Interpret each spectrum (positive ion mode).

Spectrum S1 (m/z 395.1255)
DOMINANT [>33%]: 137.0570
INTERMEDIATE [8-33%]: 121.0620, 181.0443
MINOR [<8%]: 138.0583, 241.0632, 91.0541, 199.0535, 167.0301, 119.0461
Formula: undetermined. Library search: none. Retention time: 288 s.

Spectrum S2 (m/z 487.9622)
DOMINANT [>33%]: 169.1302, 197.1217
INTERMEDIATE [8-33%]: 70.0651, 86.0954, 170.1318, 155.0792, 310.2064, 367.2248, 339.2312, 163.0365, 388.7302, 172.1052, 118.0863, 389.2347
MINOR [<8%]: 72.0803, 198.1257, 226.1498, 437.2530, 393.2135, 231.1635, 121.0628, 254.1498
Low-mass fragments fit 118.0863 C5H12NO2+, 86.0954 C5H12N+, 72.0803 C4H10N+, 70.0651 C4H8N+. Formula: undetermined. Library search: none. Retention time: 292 s.

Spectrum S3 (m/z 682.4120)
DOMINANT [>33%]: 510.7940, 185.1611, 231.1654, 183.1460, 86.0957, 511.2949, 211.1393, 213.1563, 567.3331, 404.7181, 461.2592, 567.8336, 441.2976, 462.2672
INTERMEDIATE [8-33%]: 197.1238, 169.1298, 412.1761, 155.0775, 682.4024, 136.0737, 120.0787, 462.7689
Low-mass fragments fit 86.0957 C5H12N+. Formula: undetermined. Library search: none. Retention time: 286 s.

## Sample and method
Source given for the study: food metagenome
MS platform: maXis
Preparation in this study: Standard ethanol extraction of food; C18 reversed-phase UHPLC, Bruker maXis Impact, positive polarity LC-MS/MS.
Sample metadata: method: C18 RP-UHPLC, maXis Impact, positive LC-MS/MS; material: Peanut_butter; extract: ethanol
Data set: GFOP - Food - Plate13 complex
